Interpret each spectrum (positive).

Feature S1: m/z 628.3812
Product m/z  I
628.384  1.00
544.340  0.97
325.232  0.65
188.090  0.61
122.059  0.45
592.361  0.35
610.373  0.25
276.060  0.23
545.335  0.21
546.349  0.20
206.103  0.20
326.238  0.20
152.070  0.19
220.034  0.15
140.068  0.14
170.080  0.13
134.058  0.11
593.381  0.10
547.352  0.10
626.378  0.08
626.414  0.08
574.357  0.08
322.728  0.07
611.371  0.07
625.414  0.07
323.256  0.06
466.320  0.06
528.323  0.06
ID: Neutral losses: H2O to 610.373, 2 H2O to 592.361. tR 8.3 min.

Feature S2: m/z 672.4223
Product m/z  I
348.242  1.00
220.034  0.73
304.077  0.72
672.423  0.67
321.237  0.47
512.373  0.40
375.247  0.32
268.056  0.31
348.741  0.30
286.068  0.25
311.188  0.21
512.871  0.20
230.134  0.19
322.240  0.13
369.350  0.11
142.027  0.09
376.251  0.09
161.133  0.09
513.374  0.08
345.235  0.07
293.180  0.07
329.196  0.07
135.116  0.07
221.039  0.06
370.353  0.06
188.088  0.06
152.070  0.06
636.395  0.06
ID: Fragments with one fitting formula: 161.133 C12H17+, 135.116 C10H15+. tR 8.7 min.

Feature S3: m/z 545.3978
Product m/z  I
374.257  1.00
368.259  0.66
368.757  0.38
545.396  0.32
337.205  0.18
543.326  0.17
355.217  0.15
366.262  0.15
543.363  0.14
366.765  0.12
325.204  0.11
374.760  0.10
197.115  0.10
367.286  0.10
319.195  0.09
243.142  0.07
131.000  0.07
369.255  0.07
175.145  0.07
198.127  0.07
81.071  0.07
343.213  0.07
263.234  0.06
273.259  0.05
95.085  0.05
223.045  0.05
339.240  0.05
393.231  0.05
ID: Fragments with one fitting formula: 95.085 C7H11+, 81.071 C6H9+. tR 9.3 min.

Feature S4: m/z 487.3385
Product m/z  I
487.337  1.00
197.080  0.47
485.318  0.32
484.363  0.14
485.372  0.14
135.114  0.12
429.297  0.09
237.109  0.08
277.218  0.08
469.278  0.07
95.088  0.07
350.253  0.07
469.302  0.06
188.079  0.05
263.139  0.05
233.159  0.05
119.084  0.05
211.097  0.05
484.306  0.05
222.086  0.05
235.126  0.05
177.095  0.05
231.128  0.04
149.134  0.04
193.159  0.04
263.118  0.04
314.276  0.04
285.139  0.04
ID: Tentative composition C30H47O5+. This spectrum alone may not be enough to confirm it. tR 9.5 min.

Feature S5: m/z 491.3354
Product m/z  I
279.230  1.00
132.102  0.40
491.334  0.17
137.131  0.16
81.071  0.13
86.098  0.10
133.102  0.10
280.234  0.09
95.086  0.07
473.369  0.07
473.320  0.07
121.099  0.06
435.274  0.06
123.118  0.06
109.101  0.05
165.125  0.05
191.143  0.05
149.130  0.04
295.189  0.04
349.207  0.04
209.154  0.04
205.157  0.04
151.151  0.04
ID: Fragments with one fitting formula: 137.131 C10H17+, 132.102 C6H14NO2+, 109.101 C8H13+, 95.086 C7H11+. tR 9.9 min.

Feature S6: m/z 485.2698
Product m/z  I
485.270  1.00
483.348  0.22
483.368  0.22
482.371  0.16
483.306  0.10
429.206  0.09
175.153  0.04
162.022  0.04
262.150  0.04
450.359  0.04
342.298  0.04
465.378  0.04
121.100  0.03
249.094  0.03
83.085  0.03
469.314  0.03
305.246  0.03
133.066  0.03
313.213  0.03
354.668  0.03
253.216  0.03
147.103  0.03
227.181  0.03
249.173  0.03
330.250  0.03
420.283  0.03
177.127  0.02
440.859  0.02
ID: Neutral losses: C4H8 to 429.206. Fragments with one fitting formula: 83.085 C6H11+. tR 10.7 min.

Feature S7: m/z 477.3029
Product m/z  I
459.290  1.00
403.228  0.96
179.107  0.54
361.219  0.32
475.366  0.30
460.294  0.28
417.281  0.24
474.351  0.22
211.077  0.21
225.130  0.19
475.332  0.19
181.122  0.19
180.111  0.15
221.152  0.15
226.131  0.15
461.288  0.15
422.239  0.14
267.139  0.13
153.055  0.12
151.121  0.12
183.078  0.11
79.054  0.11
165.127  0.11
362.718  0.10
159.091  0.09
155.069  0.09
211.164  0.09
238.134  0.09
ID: Neutral losses: H2O to 459.290, C2H4O2 to 417.281. Fragments with one fitting formula: 79.054 C6H7+. tR 11.1 min.

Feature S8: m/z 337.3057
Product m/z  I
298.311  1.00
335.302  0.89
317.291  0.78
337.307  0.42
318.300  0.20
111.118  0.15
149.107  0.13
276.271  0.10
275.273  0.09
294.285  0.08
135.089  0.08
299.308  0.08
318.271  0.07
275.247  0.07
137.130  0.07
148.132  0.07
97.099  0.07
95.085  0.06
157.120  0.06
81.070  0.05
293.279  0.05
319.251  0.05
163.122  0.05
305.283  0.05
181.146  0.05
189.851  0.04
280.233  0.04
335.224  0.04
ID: Fragments with one fitting formula: 148.132 C7H18NO2+, 95.085 C7H11+, 81.070 C6H9+. tR 11.2 min.

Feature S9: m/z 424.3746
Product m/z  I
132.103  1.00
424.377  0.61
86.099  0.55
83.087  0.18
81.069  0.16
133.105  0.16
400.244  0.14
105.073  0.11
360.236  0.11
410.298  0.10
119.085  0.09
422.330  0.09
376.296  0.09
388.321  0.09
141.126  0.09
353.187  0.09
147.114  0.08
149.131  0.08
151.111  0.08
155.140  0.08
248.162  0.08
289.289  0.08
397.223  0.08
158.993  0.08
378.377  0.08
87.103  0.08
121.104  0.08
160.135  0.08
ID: The ion is C26H50NO3+. tR 11.2 min.

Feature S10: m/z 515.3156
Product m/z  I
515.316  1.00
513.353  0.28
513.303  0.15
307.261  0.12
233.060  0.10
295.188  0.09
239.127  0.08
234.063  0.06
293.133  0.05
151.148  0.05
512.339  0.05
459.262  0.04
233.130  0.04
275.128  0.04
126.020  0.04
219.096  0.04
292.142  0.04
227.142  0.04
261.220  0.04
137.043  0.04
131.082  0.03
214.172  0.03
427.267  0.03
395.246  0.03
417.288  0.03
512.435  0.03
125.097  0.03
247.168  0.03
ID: Fragments with one fitting formula: 151.148 C11H19+, 125.097 C8H13O+. tR 11.4 min.

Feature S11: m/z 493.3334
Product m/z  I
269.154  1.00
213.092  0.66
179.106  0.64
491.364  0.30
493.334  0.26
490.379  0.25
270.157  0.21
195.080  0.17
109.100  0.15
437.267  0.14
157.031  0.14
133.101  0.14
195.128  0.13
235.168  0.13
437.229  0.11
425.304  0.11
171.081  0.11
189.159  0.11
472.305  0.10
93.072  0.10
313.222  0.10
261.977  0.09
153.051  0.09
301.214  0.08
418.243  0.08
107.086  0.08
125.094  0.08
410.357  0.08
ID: Fragments with one fitting formula: 133.101 C10H13+, 109.100 C8H13+. tR 11.4 min.

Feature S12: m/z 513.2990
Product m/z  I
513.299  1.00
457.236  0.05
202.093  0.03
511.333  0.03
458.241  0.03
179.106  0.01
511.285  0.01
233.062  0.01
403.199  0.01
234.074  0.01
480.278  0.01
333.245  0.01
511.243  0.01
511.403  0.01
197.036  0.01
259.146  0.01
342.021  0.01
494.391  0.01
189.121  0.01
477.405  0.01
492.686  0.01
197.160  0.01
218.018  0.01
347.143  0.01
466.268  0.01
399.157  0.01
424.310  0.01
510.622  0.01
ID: Neutral losses: C4H8 to 457.236. tR 11.4 min.

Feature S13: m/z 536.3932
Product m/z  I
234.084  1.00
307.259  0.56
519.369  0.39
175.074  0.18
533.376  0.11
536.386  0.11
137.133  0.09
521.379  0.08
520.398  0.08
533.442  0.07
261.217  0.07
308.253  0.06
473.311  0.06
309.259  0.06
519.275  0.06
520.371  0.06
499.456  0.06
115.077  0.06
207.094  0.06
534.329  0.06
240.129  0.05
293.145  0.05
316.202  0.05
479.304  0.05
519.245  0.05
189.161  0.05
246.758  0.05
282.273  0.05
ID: Neutral losses: NH3 to 519.369. Fragments with one fitting formula: 137.133 C10H17+. tR 11.4 min.

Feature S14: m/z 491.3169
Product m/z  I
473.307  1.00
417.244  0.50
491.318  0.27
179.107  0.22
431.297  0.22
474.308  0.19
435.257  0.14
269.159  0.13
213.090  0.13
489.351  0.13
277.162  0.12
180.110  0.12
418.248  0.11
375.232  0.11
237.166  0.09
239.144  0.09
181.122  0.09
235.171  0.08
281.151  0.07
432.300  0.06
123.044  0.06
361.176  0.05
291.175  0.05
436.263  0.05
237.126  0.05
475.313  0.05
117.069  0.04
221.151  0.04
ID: Neutral losses: H2O to 473.307, C4H8 to 435.257, C2H4O2 to 431.297. Fragments with one fitting formula: 123.044 C7H7O2+. tR 11.4 min.

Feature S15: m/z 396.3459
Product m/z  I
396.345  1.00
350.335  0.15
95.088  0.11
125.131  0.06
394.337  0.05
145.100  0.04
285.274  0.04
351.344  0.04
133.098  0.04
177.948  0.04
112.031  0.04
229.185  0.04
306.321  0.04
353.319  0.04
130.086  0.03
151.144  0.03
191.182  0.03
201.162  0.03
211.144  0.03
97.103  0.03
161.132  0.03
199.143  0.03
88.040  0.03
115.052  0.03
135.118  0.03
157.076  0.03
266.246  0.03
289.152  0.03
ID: Tentative composition C24H46NO3+. tR 11.5 min.

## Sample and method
Organism or sample type: Mus musculus
Mass spectrometer: maXis
Preparation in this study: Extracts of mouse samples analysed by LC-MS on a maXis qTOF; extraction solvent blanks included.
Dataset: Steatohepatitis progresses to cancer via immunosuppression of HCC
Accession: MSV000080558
